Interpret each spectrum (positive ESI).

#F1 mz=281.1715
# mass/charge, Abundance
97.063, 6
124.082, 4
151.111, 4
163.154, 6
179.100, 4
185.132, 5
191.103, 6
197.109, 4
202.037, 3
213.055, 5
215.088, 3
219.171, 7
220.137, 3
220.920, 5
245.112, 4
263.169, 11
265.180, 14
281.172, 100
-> Best ion formula, uncertain: C14H26NaO4+. This scan alone may not settle the call. Observed at 4.9 min.

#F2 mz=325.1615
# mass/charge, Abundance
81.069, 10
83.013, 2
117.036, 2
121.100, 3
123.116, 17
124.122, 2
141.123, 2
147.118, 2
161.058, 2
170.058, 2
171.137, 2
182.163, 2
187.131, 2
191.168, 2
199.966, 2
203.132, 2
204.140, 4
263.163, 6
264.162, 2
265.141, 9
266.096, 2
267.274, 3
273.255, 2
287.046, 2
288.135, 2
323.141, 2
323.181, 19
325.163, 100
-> Best ion formula, uncertain: C15H26NaO6+. This scan alone may not settle the call. Observed at 5.0 min.

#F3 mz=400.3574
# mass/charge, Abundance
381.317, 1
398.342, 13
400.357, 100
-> Composition C27H46NO+; not identified further. This scan alone may not settle the call. Observed at 4.5 min.

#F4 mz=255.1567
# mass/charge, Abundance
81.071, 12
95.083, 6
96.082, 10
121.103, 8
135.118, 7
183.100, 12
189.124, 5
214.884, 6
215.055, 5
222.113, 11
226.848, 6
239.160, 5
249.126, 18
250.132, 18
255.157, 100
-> Composition C12H24NaO4+; not identified further. This scan alone may not settle the call. Observed at 4.8 min.

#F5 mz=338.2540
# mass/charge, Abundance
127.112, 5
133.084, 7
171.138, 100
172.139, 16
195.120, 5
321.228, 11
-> Best ion formula, uncertain: C16H36NO6+. This ion alone may not settle the call. Observed at 4.8 min.

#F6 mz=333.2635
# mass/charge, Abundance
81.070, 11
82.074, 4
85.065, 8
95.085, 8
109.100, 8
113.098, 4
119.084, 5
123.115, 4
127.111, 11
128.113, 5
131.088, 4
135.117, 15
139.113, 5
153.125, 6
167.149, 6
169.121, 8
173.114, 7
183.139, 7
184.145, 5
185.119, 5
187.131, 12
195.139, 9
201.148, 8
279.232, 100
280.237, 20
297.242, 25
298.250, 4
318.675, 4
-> Ion C18H37O5+, likely [M+H]+ of C18H36O5; structure open. Observed at 4.8 min.

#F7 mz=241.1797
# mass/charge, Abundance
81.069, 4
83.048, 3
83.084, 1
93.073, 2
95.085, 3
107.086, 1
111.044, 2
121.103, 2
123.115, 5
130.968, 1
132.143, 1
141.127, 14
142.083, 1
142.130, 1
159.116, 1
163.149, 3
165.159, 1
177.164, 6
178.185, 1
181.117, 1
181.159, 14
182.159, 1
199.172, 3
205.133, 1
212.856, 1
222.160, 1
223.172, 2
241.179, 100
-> Composition C14H25O3+; not identified further. This scan alone may not settle the call. Observed at 4.9 min.
Peak formulas, by exact mass: 81.069 C6H9+ | 83.048 C5H7O+ | 95.085 C7H11+ | 111.044 C6H7O2+ | 141.127 C9H17O+ | 159.116 C12H15+ | 181.159 C12H21O+ | 241.179 C14H25O3+ (precursor)

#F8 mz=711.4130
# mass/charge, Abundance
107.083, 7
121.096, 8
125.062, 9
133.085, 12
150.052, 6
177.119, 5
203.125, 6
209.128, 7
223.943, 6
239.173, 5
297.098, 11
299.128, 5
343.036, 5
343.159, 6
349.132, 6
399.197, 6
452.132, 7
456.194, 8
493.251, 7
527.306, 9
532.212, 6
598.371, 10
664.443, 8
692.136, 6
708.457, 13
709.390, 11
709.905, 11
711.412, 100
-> Best ion formula, uncertain: C32H64NaO15+. This ion alone may not settle the call. Observed at 4.4 min.

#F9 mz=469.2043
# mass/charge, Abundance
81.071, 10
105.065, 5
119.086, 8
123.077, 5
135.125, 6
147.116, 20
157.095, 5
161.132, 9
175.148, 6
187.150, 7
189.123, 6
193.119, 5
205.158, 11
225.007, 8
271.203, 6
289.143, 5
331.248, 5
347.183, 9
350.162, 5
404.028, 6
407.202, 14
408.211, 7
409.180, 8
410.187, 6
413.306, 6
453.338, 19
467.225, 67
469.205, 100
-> Best ion formula, uncertain: C21H34NaO10+. This scan alone may not settle the call. Observed at 4.9 min.

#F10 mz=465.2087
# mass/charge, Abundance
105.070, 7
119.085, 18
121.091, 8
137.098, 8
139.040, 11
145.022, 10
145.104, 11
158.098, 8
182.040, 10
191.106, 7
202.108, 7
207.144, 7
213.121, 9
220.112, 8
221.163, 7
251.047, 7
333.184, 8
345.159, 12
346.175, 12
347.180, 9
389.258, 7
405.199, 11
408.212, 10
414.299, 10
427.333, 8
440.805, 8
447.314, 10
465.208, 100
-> Best ion formula, uncertain: C22H34NaO9+. This scan alone may not settle the call. Observed at 4.8 min.

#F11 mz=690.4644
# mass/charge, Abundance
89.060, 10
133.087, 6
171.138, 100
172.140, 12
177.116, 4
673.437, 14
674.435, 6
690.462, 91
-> Likely CCCCCCCC(=O)OCCOCCOCCOCCOCCOCCOCCOCCOCCOCCOCCOCCO (C32H64O14, [M+NH4]+). Class: Fatty Acyls. Observed at 5.0 min.
Chance of each structure for C32H64O14 [M+NH4]+: CCCCCCCC(=O)OCCOCCOCCOCCOCCOCCOCCOCCOCCOCCOCCOCCO (0.77) | none of these (0.23)
Peak formulas, by exact mass: 89.060 C4H9O2+ | 171.138 C10H19O2+ | 690.462 C32H68NO14+ (precursor)

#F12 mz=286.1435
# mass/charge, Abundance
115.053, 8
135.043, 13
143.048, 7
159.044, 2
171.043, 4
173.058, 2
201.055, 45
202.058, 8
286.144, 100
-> Composition C17H20NO3+; not identified further. Class: Benzodioxoles. This scan alone may not settle the call. Observed at 5.0 min.
Peak formulas, by exact mass: 115.053 C9H7+ | 135.043 C8H7O2+ | 143.048 C10H7O+ | 159.044 C10H7O2+ | 171.043 C11H7O2+ | 201.055 C12H9O3+ | 286.144 C17H20NO3+ (precursor)

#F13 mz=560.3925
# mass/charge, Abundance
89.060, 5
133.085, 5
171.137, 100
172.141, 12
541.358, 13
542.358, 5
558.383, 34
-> Fragments with one fitting formula: 171.137 C10H19O2+, 133.085 C6H13O3+, 89.060 C4H9O2+. Observed at 5.0 min.

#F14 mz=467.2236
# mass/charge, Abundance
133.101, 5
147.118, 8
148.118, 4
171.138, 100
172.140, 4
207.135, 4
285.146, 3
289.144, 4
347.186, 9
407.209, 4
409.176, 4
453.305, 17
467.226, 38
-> Best ion formula, uncertain: C22H36NaO9+. This scan alone may not settle the call. Observed at 4.9 min.
Peak formulas, by exact mass: 133.101 C10H13+ | 171.138 C10H19O2+ | 467.226 C22H36NaO9+ (precursor)

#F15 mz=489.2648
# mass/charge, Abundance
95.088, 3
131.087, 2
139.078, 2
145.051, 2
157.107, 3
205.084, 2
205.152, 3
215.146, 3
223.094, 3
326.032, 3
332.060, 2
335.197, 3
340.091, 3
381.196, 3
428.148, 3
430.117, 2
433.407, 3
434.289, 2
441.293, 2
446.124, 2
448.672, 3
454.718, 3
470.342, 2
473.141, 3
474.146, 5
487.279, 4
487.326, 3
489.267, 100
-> Best ion formula, uncertain: C22H42NaO10+. This scan alone may not settle the call. Observed at 5.0 min.

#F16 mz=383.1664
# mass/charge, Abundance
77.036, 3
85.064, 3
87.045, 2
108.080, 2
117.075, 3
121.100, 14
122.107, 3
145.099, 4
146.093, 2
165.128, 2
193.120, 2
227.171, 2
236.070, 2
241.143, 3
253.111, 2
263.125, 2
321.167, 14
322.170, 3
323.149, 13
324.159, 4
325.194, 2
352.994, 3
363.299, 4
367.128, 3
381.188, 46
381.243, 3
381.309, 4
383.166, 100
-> Best ion formula, uncertain: C17H28NaO8+. This scan alone may not settle the call. Observed at 4.6 min.

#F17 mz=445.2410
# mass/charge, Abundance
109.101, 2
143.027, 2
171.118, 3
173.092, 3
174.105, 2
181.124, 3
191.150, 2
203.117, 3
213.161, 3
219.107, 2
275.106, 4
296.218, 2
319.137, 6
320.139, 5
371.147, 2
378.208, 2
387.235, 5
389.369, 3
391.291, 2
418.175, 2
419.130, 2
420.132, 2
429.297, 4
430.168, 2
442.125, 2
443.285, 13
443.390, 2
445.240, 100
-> Best ion formula, uncertain: C20H38NaO9+. This scan alone may not settle the call. Observed at 5.0 min.

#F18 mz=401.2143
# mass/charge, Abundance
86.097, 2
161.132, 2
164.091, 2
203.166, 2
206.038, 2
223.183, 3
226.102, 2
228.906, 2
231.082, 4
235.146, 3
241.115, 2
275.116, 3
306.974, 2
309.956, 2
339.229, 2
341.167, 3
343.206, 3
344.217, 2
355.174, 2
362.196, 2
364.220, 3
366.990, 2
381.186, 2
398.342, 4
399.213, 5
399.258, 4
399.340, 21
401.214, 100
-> Composition C18H34NaO8+; not identified further. This scan alone may not settle the call. Observed at 4.9 min.

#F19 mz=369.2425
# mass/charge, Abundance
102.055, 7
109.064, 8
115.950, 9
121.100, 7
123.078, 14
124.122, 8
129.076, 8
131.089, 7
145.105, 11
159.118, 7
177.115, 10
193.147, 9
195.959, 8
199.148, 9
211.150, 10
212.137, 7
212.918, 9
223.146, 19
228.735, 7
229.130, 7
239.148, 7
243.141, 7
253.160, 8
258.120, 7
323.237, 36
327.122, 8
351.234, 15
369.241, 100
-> Best ion formula, uncertain: C24H33O3+. Observed at 4.8 min.

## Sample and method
Organism: Homo sapiens
MS platform: maXis impact HD
Run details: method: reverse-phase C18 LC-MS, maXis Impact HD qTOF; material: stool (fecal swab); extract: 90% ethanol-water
Data set: American Gut Phase 1 - Metabolomics
MassIVE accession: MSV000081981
